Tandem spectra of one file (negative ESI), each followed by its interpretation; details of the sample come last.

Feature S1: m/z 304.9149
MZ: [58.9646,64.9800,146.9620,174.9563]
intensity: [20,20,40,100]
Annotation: Reads as inorganic or metal-containing ion. Elutes at 110 s. Energy setting: 30.

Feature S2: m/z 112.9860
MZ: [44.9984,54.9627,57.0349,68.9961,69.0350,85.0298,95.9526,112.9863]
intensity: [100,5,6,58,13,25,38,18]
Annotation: Composition C2F3O2-; not identified further. Some main peaks are unassigned, so the spectrum may be mixed. Elutes at 110 s. Energy setting: 30.

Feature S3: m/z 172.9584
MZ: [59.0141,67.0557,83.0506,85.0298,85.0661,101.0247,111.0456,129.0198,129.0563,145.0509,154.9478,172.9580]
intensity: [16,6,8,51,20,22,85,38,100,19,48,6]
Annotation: Neutral losses: H2O to 154.9478. The spectrum may be mixed. Elutes at 109 s. Energy setting: 30.

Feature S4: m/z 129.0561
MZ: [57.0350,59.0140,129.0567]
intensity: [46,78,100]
ion: ["C3H5O- (C3H4O2 lost)","C2H3O2- (C4H6O lost)","C6H9O3- (precursor)"]
Annotation: C6H9O3-; most likely C6H10O3 as [M-H]-. No structure assigned. Elutes at 110 s. Energy setting: 30.
Chance of each structure for C6H10O3 [M-H]-: 13% 4-Acetylbutyric acid, CC(=O)CCCC(=O)O; 7% 2-hydroxy-5-oxohexanal, CC(=O)CCC(O)C=O; 4% 6-hydroxyhexane-2,4-dione, CC(=O)CC(=O)CCO; 76% other

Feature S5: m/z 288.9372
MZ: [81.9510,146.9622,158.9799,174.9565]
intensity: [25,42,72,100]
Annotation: Reads as inorganic or metal-containing ion. Elutes at 109 s. Energy setting: 30.

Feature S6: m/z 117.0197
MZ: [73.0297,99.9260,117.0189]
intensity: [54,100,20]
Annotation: [M-H]- of C4H6O4, probably Succinic acid, O=C(O)CCC(=O)O. The spectrum may be mixed. Elutes at 108 s. Energy setting: 30.

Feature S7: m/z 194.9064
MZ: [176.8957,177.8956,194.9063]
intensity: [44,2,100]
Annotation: Reads as inorganic or metal-containing ion. Elutes at 109 s. Energy setting: 30.

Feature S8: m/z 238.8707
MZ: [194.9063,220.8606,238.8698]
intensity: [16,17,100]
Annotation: Reads as inorganic or metal-containing ion. A better scan would help confirm this. Elutes at 110 s. Energy setting: 30.

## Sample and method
Mass spectrometer: Thermo Orbitrap Exploris 120
Treatment: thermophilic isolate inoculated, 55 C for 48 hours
Material: sterilized milk culture
Group: thermophile
Strain: isolate GR1
Method: negative ion mode
Sample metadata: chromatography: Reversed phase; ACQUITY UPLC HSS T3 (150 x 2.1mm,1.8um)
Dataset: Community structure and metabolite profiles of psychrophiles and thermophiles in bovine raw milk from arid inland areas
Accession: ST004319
